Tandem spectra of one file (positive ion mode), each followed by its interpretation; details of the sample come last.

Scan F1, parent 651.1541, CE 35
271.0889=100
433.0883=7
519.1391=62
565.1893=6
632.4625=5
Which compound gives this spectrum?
Ranked ion formulas (unconfirmed): C40H25F2N2O3S+ (81% of fragment height). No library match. Retention 5249 s.

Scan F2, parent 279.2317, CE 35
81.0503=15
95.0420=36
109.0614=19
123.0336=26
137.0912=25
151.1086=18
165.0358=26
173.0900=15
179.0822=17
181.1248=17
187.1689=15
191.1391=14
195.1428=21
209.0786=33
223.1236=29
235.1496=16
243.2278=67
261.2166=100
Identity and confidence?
Tentative composition C18H31O2+. Much of the strong signal is not assigned to this ion. Retention 5275 s.

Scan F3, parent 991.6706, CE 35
478.5042=39
496.3856=100 = C25H54NO8+
510.2802=5
599.3022=7
Best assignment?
Tentatively the lipid LPC 16:0 (C24H50NO7P, [2M+H]+). Another ion of the same compound would help confirm this. Estimated probability 0.50. Retention 5346 s.

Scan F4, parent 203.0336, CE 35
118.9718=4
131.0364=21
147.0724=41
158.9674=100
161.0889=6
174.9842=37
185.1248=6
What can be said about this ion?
Reads as inorganic or metal-containing ion. This scan alone may not settle the call. Estimated probability 0.78. Retention 5303 s.

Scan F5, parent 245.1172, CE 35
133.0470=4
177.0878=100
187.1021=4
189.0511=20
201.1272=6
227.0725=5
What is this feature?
Tentative composition C15H17O3+. Much of the strong signal is not assigned to this ion. Retention 5271 s.

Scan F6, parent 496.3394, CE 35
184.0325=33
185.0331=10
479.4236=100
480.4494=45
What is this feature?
Tentative composition C24H51NO7P+. This scan alone may not settle the call. Much of the strong signal is not assigned to this ion. Retention 5346 s.

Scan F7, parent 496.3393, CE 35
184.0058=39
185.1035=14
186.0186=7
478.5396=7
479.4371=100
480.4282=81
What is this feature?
Tentative composition C24H51NO7P+. This scan alone may not settle the call. Much of the strong signal is not assigned to this ion. Retention 5356 s.

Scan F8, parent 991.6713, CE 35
478.4711=34
479.4397=33
496.4167=90
497.4155=100
498.4602=7
510.4909=5
511.5367=6
599.4196=6 = C30H65O7P2+
600.3732=10
What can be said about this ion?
Tentatively the lipid LPC 16:0 (C24H50NO7P, [2M+H]+). Another ion of the same compound would help confirm this. Estimated probability 0.63. Retention 5366 s.

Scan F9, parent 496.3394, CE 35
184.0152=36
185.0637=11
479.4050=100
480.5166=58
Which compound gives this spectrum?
Tentative composition C24H51NO7P+. This scan alone may not settle the call. Much of the strong signal is not assigned to this ion. Retention 5350 s.

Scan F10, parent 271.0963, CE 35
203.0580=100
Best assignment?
The ion is C16H15O4+. This scan alone may not settle the call. Much of the strong signal is not assigned to this ion. The spectrum may be mixed. Retention 5263 s.

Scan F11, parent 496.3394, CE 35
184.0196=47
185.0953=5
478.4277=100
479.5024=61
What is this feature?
Tentative composition C24H51NO7P+. This scan alone may not settle the call. Much of the strong signal is not assigned to this ion. Retention 5370 s.

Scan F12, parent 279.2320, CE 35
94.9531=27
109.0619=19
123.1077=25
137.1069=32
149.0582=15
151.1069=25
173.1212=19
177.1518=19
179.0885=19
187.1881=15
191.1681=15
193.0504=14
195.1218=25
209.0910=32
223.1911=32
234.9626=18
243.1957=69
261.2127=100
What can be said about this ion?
Tentative composition C18H31O2+. This scan alone may not settle the call. Much of the strong signal is not assigned to this ion. Retention 5271 s.

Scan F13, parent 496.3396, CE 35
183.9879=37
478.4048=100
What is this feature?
Tentative composition C24H51NO7P+. This scan alone may not settle the call. Much of the strong signal is not assigned to this ion. Retention 5330 s.

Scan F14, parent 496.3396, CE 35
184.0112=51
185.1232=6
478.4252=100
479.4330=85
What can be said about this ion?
Tentative composition C24H51NO7P+. This scan alone may not settle the call. Much of the strong signal is not assigned to this ion. Retention 5337 s.

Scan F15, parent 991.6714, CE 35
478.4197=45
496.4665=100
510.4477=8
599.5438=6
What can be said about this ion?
Tentative composition C48H101N2O14P2+. Another ion of the same compound would help confirm this. Estimated probability 0.59. Retention 5350 s.

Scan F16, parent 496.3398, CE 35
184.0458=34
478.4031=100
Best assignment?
Tentative composition C24H51NO7P+. Much of the strong signal is not assigned to this ion. Retention 5327 s.

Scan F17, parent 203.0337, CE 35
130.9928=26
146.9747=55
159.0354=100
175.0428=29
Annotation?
Tentative composition C11H7O4+. This scan alone may not settle the call. Much of the strong signal is not assigned to this ion. Retention 5237 s.

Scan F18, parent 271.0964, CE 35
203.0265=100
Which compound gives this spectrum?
The ion is C16H15O4+. This scan alone may not settle the call. Much of the strong signal is not assigned to this ion. The spectrum may be mixed. Retention 5266 s.

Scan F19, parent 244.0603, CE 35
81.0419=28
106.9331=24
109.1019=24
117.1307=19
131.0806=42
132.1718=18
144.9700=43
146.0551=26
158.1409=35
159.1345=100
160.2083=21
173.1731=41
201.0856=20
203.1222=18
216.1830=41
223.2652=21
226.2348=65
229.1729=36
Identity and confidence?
Tentative composition C13H10NO4+. Another ion of the same compound would help confirm this. Much of the strong signal is not assigned to this ion. Retention 5237 s.

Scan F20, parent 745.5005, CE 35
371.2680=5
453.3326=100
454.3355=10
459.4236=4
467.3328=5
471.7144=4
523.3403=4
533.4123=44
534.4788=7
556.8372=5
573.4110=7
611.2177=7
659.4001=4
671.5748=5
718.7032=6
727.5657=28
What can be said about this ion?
Ranked ion formulas (unconfirmed): C42H69N2O9+ (62% of fragment height). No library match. Retention 5311 s.

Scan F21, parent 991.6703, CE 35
478.4208=32
479.4240=33
496.3904=97 = C29H55NO3P+
497.3910=100
498.4474=9
510.3951=6 = C33H52NO3+
511.5258=7 = C37H67+
599.3228=6
600.3077=9
Identity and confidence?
Tentatively the lipid LPC 16:0 (C24H50NO7P, [2M+H]+). Another ion of the same compound would help confirm this. Estimated probability 0.64. Retention 5362 s.

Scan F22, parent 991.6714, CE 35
478.4337=40
479.4796=7
496.4112=100 = C26H59NO5P+
497.4666=15 = C30H61N2O3+
510.4385=7
599.3876=11
Which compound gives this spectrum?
Tentative composition C48H101N2O14P2+. Another ion of the same compound would help confirm this. Estimated probability 0.51. Retention 5350 s.

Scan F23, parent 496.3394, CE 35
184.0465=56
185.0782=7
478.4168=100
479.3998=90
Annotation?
Tentative composition C24H51NO7P+. This scan alone may not settle the call. Much of the strong signal is not assigned to this ion. Retention 5333 s.

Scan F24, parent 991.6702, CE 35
478.4420=38 = C34H56N+
496.3852=100
510.3836=5 = C26H58NO4P2+
599.3608=7 = C27H57N2O8P2+
Annotation?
Tentatively the lipid LPC 16:0 (C24H50NO7P, [2M+H]+). Another ion of the same compound would help confirm this. Estimated probability 0.59. Retention 5356 s.

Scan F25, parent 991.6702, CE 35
478.3983=36
479.4661=7
496.4201=100
497.4727=13 = C35H61O+
510.5021=8 = C36H64N+
599.2916=11
Which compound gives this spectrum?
Tentatively the lipid LPC 16:0 (C24H50NO7P, [2M+H]+). Another ion of the same compound would help confirm this. Estimated probability 0.59. Retention 5356 s.

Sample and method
Listed for the study as a whole: Petroselinum crispum, blank sample
Acquired on: LTQ-FT (Thermo Fisher Scientific)
Run details: tissue: shoot; cultivar: Paramount; organism: Petroselinum crispum; treatment: cultivation shelf grown, 34S labeled
Data set: LC-MS analysis of parsley
